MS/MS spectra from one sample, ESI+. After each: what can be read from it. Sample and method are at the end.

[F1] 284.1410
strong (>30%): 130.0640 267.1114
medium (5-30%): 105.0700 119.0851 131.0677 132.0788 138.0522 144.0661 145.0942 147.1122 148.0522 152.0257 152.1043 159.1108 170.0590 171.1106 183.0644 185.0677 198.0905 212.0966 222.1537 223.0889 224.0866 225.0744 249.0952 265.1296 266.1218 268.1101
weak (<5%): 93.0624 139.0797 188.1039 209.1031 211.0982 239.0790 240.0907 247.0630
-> Tentatively cyclo(L-Trp-L-Pro), O=C1NC(Cc2c[nH]c3ccccc23)C(=O)N2CCCC12 or a related isomer (C16H17N3O2, [M+H]+). RT 2.1 min.
Possible structures for C16H17N3O2 [M+H]+ (probability): cyclo(L-Trp-L-Pro), O=C1NC(Cc2c[nH]c3ccccc23)C(=O)N2CCCC12 (56%); something else (44%)

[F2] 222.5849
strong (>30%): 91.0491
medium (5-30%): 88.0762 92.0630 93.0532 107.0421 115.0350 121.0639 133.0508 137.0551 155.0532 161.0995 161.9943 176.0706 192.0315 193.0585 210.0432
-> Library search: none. No formula scored well. RT 1.2 min.

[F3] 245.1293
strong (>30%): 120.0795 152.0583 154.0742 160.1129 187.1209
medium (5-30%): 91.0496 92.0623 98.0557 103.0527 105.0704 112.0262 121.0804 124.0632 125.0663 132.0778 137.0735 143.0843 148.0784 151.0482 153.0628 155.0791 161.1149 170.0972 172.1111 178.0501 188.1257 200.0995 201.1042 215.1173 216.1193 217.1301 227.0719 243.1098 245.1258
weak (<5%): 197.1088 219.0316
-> Tentatively cyclo(L-Phe-D-Pro), O=C1NC(Cc2ccccc2)C(=O)N2CCCC12 or a related isomer (C14H16N2O2, [M+H]+). RT 1.8 min.
Possible structures for C14H16N2O2 [M+H]+ (probability): cyclo(L-Phe-D-Pro), O=C1NC(Cc2ccccc2)C(=O)N2CCCC12 (56%); something else (44%)

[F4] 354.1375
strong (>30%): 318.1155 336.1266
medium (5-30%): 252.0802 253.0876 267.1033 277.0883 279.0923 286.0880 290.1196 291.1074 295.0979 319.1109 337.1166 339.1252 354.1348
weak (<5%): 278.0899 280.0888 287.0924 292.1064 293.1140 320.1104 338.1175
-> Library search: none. Candidate ion formulas, none certain: C19H21N3O2P+ (score 0.85, explains 86%). The first would be C19H20N3O2P as [M+H]+. Mass differences fit H2O to 336.1266, 2 H2O to 318.1155. RT 2.0 min.

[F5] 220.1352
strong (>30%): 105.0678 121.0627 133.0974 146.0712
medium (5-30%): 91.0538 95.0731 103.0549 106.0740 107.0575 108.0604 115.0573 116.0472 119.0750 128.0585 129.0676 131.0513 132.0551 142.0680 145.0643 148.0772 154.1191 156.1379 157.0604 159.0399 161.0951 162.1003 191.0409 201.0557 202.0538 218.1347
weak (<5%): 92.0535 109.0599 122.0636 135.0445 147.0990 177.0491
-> The ion is C13H18NO2+. A better scan would help confirm this. Much of the strong signal is not assigned to this ion. RT 2.1 min.

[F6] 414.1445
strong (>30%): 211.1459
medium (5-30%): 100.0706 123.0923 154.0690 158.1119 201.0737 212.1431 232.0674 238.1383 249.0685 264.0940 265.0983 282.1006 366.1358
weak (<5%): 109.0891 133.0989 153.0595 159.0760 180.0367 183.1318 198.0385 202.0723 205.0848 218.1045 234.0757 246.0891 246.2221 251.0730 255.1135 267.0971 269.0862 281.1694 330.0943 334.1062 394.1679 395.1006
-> C16H24N5O6S+; most likely C16H23N5O6S as [M+H]+. No structure assigned. A better scan would help confirm this. RT 1.7 min.

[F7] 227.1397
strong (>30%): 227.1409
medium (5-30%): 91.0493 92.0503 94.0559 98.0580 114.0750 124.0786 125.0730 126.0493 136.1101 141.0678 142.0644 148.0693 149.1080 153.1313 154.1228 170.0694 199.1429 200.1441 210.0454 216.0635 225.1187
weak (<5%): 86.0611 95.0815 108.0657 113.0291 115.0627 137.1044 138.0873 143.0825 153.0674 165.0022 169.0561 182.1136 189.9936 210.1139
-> Tentative composition C11H19N2O3+. A better scan would help confirm this. RT 1.2 min.

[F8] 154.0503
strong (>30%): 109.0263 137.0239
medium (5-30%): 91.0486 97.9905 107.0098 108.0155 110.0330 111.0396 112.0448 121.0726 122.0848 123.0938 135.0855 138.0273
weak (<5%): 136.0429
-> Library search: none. No formula scored well. Mass differences fit NH3 to 137.0239. RT 0.8 min.

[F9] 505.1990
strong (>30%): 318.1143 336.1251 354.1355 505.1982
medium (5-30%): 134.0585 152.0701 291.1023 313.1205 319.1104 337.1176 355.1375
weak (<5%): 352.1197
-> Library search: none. Candidate ion formulas, none certain: C28H29N2O7+ (score 0.22, explains 100%). RT 1.7 min.

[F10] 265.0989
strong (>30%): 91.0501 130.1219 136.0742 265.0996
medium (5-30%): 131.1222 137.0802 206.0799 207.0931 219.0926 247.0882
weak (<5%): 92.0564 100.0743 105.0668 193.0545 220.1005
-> C16H13N2O2+; most likely C16H12N2O2 as [M+H]+. No structure assigned. Much of the strong signal is not assigned to this ion. RT 2.1 min.

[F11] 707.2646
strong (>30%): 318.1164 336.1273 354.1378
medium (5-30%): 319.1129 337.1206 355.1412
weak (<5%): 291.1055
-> Tentative composition C40H39N2O10+. RT 2.0 min.

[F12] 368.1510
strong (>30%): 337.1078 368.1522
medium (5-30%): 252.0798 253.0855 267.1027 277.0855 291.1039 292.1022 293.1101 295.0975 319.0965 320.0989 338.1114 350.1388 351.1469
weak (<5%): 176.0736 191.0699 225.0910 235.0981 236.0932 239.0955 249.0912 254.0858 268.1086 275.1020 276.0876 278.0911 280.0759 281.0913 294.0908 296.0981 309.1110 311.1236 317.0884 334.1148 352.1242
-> Tentative composition C21H22NO5+. RT 2.1 min.

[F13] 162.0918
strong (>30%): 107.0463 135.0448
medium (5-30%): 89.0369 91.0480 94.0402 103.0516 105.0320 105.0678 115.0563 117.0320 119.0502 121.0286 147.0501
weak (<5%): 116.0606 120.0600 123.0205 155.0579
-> Tentative composition C10H12NO+. Much of the strong signal is not assigned to this ion. RT 2.3 min.

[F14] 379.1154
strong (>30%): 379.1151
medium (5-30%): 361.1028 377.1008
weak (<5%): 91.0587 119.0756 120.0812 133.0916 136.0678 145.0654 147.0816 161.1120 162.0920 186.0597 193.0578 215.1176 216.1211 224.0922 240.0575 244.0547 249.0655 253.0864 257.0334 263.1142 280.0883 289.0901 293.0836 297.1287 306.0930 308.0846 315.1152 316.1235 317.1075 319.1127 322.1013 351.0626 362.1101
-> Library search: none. Candidate ion formulas, none certain: C18H20FN2O4S+ (score 0.60, explains 100%). The first would be C18H19FN2O4S as [M+H]+. If C18H20FN2O4S+: peaks explained: 361.1028 C18H18FN2O3S+, 293.0836 C15H17O4S+. Mass differences fit H2O to 361.1028. RT 2.2 min.

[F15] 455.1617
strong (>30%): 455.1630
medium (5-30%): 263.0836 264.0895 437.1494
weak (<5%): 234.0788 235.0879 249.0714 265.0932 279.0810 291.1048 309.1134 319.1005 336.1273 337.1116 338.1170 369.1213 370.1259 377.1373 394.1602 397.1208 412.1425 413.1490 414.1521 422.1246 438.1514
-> Tentative composition C27H23N2O5+. RT 2.2 min.

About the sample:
Source: Streptomyces sp. QL37
Instrument: microTOF LC
Preparation in this study: Culture extracts diluted 1:10 and analysed by microTOF LC-MS; media controls diluted 1:10 or 1:100.
Study design: Extracts of Streptomyces sp. QL37 wild type, lug gene mutants and strains with lug genes expressed from an ermE promoter were grown on MM and R5 media and analysed alongside media controls and a lugdunomycin standard. The design tests the role of lug genes in lugdunomycin production.
Medium: R5 medium
Genotype: knockout of lugOIV
Project: Streptomyces species QL37 standards
Keywords: standards, pure compounds
